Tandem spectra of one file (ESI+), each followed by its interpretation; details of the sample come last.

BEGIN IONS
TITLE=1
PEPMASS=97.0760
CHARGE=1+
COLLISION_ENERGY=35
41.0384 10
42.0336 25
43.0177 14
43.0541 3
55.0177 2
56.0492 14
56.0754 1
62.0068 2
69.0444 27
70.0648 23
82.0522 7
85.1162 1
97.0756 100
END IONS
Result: The ion is C5H9N2+. A better scan would help confirm this. Retention 222 s.
Peak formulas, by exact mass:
- 41.0384 C3H5+ (loss of C2H4N2)
- 42.0336 C2H4N+ (loss of C3H5N)
- 43.0541 C3H7+ (loss of C2H2N2)
- 56.0492 C3H6N+ (loss of C2H3N)
- 69.0444 C3H5N2+ (loss of C2H4)
- 70.0648 C4H8N+ (loss of HCN)
- 97.0756 C5H9N2+ precursor

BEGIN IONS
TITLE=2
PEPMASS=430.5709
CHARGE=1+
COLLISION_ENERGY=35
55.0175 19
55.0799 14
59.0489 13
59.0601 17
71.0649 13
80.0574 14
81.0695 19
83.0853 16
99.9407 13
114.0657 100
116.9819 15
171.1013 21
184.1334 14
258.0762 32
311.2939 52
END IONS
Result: By mass alone: 171.1013 C9H15O3+, 114.0657 C4H8N3O+, 83.0853 C6H11+, 81.0695 C6H9+, 59.0601 C2H7N2+, 59.0489 C3H7O+, 55.0175 C3H3O+. Retention 253 s.

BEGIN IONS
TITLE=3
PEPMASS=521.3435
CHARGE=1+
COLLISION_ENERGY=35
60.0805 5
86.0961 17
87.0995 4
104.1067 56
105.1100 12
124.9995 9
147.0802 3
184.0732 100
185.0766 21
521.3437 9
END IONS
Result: Probably LPC 18:2, C26H50NO7P, as [M+H]+. The selected precursor is its M+1 isotope peak. Retention 193 s.

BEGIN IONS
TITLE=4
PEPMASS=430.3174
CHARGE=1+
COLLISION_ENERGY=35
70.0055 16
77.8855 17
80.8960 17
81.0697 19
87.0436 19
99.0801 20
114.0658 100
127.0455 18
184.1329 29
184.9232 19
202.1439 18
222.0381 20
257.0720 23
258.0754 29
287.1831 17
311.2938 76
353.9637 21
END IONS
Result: By mass alone: 114.0658 C4H8N3O+, 99.0801 C6H11O+, 87.0436 C4H7O2+, 81.0697 C6H9+. Candidate ion formulas, none certain: C24H40N5O2+ (43% of fragment height). Retention 254 s.

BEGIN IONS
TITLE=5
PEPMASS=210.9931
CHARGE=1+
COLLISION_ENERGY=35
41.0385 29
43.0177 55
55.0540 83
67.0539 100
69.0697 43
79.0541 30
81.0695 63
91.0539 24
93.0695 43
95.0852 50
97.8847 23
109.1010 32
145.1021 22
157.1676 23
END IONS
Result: No confident match or formula. Retention 228 s.

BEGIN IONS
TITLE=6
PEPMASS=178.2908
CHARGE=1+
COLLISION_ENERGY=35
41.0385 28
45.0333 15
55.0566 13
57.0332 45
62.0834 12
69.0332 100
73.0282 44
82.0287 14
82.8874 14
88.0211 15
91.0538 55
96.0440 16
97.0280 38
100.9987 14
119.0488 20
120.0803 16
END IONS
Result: Unknown. The spectrum may be mixed. Retention 182 s.

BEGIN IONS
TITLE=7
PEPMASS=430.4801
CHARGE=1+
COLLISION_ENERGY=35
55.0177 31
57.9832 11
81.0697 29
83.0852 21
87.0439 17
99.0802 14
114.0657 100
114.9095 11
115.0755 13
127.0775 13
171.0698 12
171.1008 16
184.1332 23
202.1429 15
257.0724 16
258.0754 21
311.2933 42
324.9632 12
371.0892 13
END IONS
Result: By mass alone: 171.1008 C9H15O3+, 114.0657 C4H8N3O+, 99.0802 C6H11O+, 87.0439 C4H7O2+, 83.0852 C6H11+, 81.0697 C6H9+, 55.0177 C3H3O+. Retention 248 s.

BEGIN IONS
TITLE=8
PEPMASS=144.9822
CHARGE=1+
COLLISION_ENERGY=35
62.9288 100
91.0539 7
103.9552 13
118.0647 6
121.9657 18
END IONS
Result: Reads as inorganic or metal-containing ion. Retention 226 s.

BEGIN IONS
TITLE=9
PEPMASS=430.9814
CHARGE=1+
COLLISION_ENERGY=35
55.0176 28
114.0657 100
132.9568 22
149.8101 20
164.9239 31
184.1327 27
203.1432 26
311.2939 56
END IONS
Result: By mass alone: 114.0657 C4H8N3O+, 55.0176 C3H3O+. Retention 252 s.

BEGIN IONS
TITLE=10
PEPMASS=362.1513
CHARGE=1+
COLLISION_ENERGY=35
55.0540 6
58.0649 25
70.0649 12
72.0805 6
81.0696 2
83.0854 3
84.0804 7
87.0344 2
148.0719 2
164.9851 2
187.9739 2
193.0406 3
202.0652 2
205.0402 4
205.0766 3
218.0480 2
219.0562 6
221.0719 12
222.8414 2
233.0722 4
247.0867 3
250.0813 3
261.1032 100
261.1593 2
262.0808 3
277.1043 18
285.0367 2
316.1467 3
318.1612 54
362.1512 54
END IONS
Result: Tentatively Levofloxacin, CC1COc2c(N3CCN(C)CC3)c(F)cc3c(=O)c(C(=O)O)cn1c23 (C18H20FN3O4, [M+H]+). Retention 203 s.
Peak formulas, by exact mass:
- 55.0540 C4H7+
- 58.0649 C3H8N+
- 70.0649 C4H8N+
- 72.0805 C4H10N+
- 84.0804 C5H10N+
- 205.0402 C10H6FN2O2+
- 219.0562 C11H8FN2O2+
- 221.0719 C11H10FN2O2+
- 233.0722 C12H10FN2O2+
- 261.1032 C14H14FN2O2+
- 277.1043 C13H15N3O4+•
- 362.1512 C18H21FN3O4+ precursor
Structure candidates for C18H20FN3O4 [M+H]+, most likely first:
- Levofloxacin, CC1COc2c(N3CCN(C)CC3)c(F)cc3c(=O)c(C(=O)O)cn1c23 (0.66)
- other (0.34)

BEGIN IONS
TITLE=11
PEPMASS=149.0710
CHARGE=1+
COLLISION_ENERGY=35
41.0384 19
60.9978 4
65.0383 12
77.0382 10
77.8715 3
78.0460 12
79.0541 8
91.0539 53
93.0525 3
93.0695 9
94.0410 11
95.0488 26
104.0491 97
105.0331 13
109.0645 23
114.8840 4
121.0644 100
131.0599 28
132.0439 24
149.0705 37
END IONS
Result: The ion is C8H9N2O+. The spectrum may be mixed. Retention 204 s.
Peak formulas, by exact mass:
- 41.0384 C3H5+
- 65.0383 C5H5+ (loss of C3H4N2O)
- 77.0382 C6H5+ (loss of C2H4N2O)
- 78.0460 C6H6+•
- 79.0541 C6H7+ (loss of C2H2N2O)
- 91.0539 C7H7+ (loss of CH2N2O)
- 93.0695 C7H9+ (loss of CN2O)
- 94.0410 C6H6O+•
- 95.0488 C6H7O+ (loss of C2H2N2)
- 104.0491 C7H6N+ (loss of CH3NO)
- 105.0331 C7H5O+ (loss of CH4N2)
- 109.0645 C7H9O+ (loss of CN2)
- 131.0599 C8H7N2+ (loss of H2O)
- 132.0439 C8H6NO+ (loss of NH3)
- 149.0705 C8H9N2O+ precursor

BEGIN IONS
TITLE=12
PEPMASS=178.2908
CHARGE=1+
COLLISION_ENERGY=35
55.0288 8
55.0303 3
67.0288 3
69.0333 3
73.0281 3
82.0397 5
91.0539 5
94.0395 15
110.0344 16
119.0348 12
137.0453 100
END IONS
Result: Not annotated. Retention 247 s.

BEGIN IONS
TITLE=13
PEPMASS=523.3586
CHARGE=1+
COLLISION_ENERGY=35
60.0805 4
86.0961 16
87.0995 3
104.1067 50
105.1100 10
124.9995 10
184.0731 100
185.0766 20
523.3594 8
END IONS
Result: The ion is C26H53NO7P+. Class: Glycerophospholipids. The selected precursor is its M+1 isotope peak. Retention 235 s.

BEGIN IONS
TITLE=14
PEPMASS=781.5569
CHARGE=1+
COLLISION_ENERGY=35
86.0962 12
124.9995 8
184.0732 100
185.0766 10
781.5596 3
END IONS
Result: Lipid PC 36:5 (C44H78NO8P, [M+H]+); chains and positions are not fixed. The selected precursor is its M+1 isotope peak. Retention 179 s.

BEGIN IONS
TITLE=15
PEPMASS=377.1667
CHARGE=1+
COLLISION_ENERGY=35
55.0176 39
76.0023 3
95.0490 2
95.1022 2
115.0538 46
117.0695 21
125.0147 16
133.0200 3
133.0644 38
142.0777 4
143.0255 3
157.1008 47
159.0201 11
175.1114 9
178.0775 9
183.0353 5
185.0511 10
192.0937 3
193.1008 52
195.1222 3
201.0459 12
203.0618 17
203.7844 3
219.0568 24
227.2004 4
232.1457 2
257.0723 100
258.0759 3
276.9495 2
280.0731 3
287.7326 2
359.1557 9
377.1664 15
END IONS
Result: Tentative composition C24H26O2P+. Retention 199 s.

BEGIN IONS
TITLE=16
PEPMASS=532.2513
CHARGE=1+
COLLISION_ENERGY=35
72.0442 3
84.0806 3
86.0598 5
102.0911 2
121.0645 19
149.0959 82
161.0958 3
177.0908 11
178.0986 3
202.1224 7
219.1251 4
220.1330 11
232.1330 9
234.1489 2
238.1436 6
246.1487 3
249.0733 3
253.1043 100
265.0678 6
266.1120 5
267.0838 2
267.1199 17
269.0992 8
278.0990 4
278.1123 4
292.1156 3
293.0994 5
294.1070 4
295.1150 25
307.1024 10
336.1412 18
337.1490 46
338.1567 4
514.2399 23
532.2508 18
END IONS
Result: Neutral losses: H2O to 514.2399. Candidate ion formulas, none certain: C26H39NNaO9+ (100% of fragment height). The first would be C26H39NO9 as [M+Na]+. Assuming C26H39NNaO9+: fragments: 514.2399 C26H37NNaO8+, 337.1490 C14H25O9+, 336.1412 C15H23NNaO6+, 295.1150 C13H20NaO6+, 293.0994 C13H18NaO6+, 269.0992 C11H18NaO6+, 267.1199 C12H20NaO5+, 265.0678 C11H14NaO6+, 253.1043 C11H18NaO5+, 238.1436 C13H20NO3+, 232.1330 C14H18NO2+, 220.1330 C13H18NO2+, 202.1224 C13H16NO+, 177.0908 C11H13O2+, 149.0959 C10H13O+, 121.0645 C8H9O+, 86.0598 C4H8NO+. Retention 219 s.

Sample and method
Organism: Homo sapiens
MS platform: Thermo Orbitrap Fusion Lumos Tribrid
Study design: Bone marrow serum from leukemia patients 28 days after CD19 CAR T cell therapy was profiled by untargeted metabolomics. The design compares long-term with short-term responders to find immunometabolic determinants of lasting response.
Material: bone marrow serum
Time: day 28 after CAR T infusion
Treatment: CD19 CAR T cell therapy
Clinical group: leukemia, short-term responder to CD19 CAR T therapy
Method: HILIC positive
Dataset: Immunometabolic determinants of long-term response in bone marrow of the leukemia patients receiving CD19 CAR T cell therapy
